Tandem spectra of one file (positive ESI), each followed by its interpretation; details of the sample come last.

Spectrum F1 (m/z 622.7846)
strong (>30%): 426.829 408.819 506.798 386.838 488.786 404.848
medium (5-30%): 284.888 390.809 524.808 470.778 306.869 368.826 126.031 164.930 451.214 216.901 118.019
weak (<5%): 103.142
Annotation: Reads as inorganic or metal-containing ion.

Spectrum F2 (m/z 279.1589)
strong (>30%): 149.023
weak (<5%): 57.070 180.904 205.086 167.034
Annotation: C16H23O4+; most likely C16H22O4 as [M+H]+. No structure assigned.
Possible structures for C16H22O4 [M+H]+ (probability): Dibutyl phthalate, CCCCOC(=O)c1ccccc1C(=O)OCCCC (0.44); Octyl hydrogen phthalate, CCCCCCCCOC(=O)c1ccccc1C(=O)O (0.06); Diisobutyl phthalate, CC(C)COC(=O)c1ccccc1C(=O)OCC(C)C (0.05); other (0.45)
Peak formulas, by exact mass: 57.070: C4H9+; 149.023: C8H5O3+

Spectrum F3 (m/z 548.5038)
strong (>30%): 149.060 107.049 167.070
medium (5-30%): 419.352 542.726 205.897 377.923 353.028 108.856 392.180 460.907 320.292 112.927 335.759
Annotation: [M+NH4]+ of C35H62O3; a weak lead is Irganox 1076, CCCCCCCCCCCCCCCCCCOC(=O)CCc1cc(C(C)(C)C)c(O)c(C(C)(C)C)c1 or something close to it. Likely class: Fatty Acyls.
Possible structures for C35H62O3 [M+NH4]+ (probability): Irganox 1076, CCCCCCCCCCCCCCCCCCOC(=O)CCc1cc(C(C)(C)C)c(O)c(C(C)(C)C)c1 (0.70); octadecyl 3-(2,3-ditert-butyl-4-hydroxyphenyl)propanoate, CCCCCCCCCCCCCCCCCCOC(=O)CCc1ccc(O)c(C(C)(C)C)c1C(C)(C)C (0.05); other (0.25)
Peak formulas, by exact mass: 107.049: C7H7O+; 149.060: C9H9O2+; 167.070: C9H11O3+; 419.352: C27H47O3+

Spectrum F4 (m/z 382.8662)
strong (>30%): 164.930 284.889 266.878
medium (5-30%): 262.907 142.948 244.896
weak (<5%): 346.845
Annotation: Reads as inorganic or metal-containing ion.

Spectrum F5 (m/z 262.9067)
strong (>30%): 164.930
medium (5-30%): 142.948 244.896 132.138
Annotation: Reads as inorganic or metal-containing ion.

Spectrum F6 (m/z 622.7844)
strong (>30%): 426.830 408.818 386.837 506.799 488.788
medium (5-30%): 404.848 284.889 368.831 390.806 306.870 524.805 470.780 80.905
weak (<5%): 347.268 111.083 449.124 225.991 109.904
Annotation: Reads as inorganic or metal-containing ion.

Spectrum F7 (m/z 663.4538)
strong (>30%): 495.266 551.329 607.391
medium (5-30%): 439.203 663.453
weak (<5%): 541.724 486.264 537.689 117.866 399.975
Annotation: Likely Tris(2,4-di-tert-butylphenyl)phosphate, CC(C)(C)c1ccc(OP(=O)(Oc2ccc(C(C)(C)C)cc2C(C)(C)C)Oc2ccc(C(C)(C)C)cc2C(C)(C)C)c(C(C)(C)C)c1 (C42H63O4P, [M+H]+).
Possible structures for C42H63O4P [M+H]+ (probability): Tris(2,4-di-tert-butylphenyl)phosphate, CC(C)(C)c1ccc(OP(=O)(Oc2ccc(C(C)(C)C)cc2C(C)(C)C)Oc2ccc(C(C)(C)C)cc2C(C)(C)C)c(C(C)(C)C)c1 (0.80); tris(3,5-ditert-butylphenyl) phosphate, CC(C)(C)c1cc(OP(=O)(Oc2cc(C(C)(C)C)cc(C(C)(C)C)c2)Oc2cc(C(C)(C)C)cc(C(C)(C)C)c2)cc(C(C)(C)C)c1 (0.04); other (0.16)
Peak formulas, by exact mass: 439.203: C26H32O4P+; 495.266: C30H40O4P+; 551.329: C34H48O4P+; 607.391: C38H56O4P+ (C4H8 lost); 663.453: C42H64O4P+ precursor

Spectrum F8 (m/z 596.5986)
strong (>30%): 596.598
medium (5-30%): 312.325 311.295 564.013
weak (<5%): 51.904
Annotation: The ion is C38H78NO3+.

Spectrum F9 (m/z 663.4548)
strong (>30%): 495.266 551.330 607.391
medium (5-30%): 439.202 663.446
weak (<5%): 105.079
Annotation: Likely Tris(2,4-di-tert-butylphenyl)phosphate, CC(C)(C)c1ccc(OP(=O)(Oc2ccc(C(C)(C)C)cc2C(C)(C)C)Oc2ccc(C(C)(C)C)cc2C(C)(C)C)c(C(C)(C)C)c1 (C42H63O4P, [M+H]+). Likely class: Organic phosphoric acids and derivatives.
Possible structures for C42H63O4P [M+H]+ (probability): Tris(2,4-di-tert-butylphenyl)phosphate, CC(C)(C)c1ccc(OP(=O)(Oc2ccc(C(C)(C)C)cc2C(C)(C)C)Oc2ccc(C(C)(C)C)cc2C(C)(C)C)c(C(C)(C)C)c1 (0.80); tris(3,5-ditert-butylphenyl) phosphate, CC(C)(C)c1cc(OP(=O)(Oc2cc(C(C)(C)C)cc(C(C)(C)C)c2)Oc2cc(C(C)(C)C)cc(C(C)(C)C)c2)cc(C(C)(C)C)c1 (0.04); other (0.16)
Peak formulas, by exact mass: 495.266: C30H40O4P+; 551.330: C34H48O4P+; 607.391: C38H56O4P+ (C4H8 lost)

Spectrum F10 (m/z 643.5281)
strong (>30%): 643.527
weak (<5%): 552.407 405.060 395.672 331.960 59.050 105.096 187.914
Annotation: The ion is C39H72NaO5+. Another ion of the same compound would help confirm this.

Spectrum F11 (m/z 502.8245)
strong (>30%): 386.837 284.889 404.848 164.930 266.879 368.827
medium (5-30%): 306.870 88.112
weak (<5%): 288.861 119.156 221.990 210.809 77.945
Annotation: Reads as inorganic or metal-containing ion.

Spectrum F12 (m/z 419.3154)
strong (>30%): 149.023 71.086 85.101 57.070
medium (5-30%): 107.049
weak (<5%): 149.060 127.148 84.952
Annotation: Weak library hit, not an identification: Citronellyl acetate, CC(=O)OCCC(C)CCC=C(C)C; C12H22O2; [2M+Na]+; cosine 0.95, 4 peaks. Formula candidates: C26H43O4+, score 0.77. Assuming C26H43O4+: fragments: 149.060 C9H9O2+, 149.023 C8H5O3+, 127.148 C9H19+, 107.049 C7H7O+, 85.101 C6H13+, 71.086 C5H11+, 57.070 C4H9+.

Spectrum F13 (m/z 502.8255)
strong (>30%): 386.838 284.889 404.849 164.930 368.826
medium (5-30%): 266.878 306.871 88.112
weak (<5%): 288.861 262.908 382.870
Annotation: Reads as inorganic or metal-containing ion.

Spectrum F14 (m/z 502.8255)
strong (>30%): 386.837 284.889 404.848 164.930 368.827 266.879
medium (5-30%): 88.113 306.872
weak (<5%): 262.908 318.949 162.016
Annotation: Reads as inorganic or metal-containing ion.

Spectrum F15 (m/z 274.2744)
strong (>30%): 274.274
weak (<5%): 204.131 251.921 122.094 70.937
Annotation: The ion is C16H36NO2+.

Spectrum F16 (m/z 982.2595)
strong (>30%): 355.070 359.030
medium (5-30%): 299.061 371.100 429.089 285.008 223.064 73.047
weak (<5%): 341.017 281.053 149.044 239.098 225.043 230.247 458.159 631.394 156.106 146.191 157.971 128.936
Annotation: Reads as siloxane background ion.

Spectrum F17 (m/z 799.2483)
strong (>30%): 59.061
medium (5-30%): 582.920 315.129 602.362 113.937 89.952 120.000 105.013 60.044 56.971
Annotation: Low-mass fragments fit 60.044 C2H6NO+, 59.061 C2H7N2+.

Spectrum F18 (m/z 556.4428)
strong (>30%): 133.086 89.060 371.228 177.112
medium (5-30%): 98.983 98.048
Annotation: Likely Octaethylene glycol monododecyl ether, CCCCCCCCCCCCOCCOCCOCCOCCOCCOCCOCCOCCO or a close isomer (C28H58O9, [M+NH4]+).
Possible structures for C28H58O9 [M+NH4]+ (probability): Octaethylene glycol monododecyl ether, CCCCCCCCCCCCOCCOCCOCCOCCOCCOCCOCCOCCO (0.75); other (0.25)
Peak formulas, by exact mass: 89.060: C4H9O2+; 133.086: C6H13O3+; 177.112: C8H17O4+; 371.228: C16H35O9+

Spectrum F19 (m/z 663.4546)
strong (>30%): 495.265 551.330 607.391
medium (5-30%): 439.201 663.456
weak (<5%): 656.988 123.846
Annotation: Likely Tris(2,4-di-tert-butylphenyl)phosphate, CC(C)(C)c1ccc(OP(=O)(Oc2ccc(C(C)(C)C)cc2C(C)(C)C)Oc2ccc(C(C)(C)C)cc2C(C)(C)C)c(C(C)(C)C)c1 (C42H63O4P, [M+H]+).
Possible structures for C42H63O4P [M+H]+ (probability): Tris(2,4-di-tert-butylphenyl)phosphate, CC(C)(C)c1ccc(OP(=O)(Oc2ccc(C(C)(C)C)cc2C(C)(C)C)Oc2ccc(C(C)(C)C)cc2C(C)(C)C)c(C(C)(C)C)c1 (0.80); tris(3,5-ditert-butylphenyl) phosphate, CC(C)(C)c1cc(OP(=O)(Oc2cc(C(C)(C)C)cc(C(C)(C)C)c2)Oc2cc(C(C)(C)C)cc(C(C)(C)C)c2)cc(C(C)(C)C)c1 (0.04); other (0.16)
Peak formulas, by exact mass: 495.265: C30H40O4P+; 551.330: C34H48O4P+; 607.391: C38H56O4P+ (C4H8 lost); 663.456: C42H64O4P+ precursor

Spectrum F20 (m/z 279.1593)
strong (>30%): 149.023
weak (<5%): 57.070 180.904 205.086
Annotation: [M+H]+ of C16H22O4; a weak lead is Dibutyl phthalate, CCCCOC(=O)c1ccccc1C(=O)OCCCC or something close to it.
Possible structures for C16H22O4 [M+H]+ (probability): Dibutyl phthalate, CCCCOC(=O)c1ccccc1C(=O)OCCCC (0.41); Butyl isobutyl phthalate, CCCCOC(=O)c1ccccc1C(=O)OCC(C)C (0.06); Octyl hydrogen phthalate, CCCCCCCCOC(=O)c1ccccc1C(=O)O (0.06); Diisobutyl phthalate, CC(C)COC(=O)c1ccccc1C(=O)OCC(C)C (0.04); other (0.43)
Peak formulas, by exact mass: 149.023: C8H5O3+

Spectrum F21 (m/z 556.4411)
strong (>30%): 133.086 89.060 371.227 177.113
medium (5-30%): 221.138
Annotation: Likely Octaethylene glycol monododecyl ether, CCCCCCCCCCCCOCCOCCOCCOCCOCCOCCOCCOCCO or a close isomer (C28H58O9, [M+NH4]+).
Possible structures for C28H58O9 [M+NH4]+ (probability): Octaethylene glycol monododecyl ether, CCCCCCCCCCCCOCCOCCOCCOCCOCCOCCOCCOCCO (0.75); other (0.25)
Peak formulas, by exact mass: 89.060: C4H9O2+; 133.086: C6H13O3+; 177.113: C8H17O4+; 221.138: C10H21O5+; 371.227: C16H35O9+

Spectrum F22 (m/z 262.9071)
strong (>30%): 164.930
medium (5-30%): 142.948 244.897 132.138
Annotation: Reads as inorganic or metal-containing ion.

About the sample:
Source: Homo sapiens
Instrument: Thermo Q Exactive Orbitrap
Preparation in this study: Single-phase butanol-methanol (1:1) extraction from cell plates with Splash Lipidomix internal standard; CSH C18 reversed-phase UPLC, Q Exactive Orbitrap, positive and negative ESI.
This injection: extract: butanol-methanol (1:1); material: LNCaP AI cells; method: positive polarity, reversed-phase C18; chromatography: Reversed phase; Acquity CSH C18 (100 x 2.1mm, 1.7um)
Title: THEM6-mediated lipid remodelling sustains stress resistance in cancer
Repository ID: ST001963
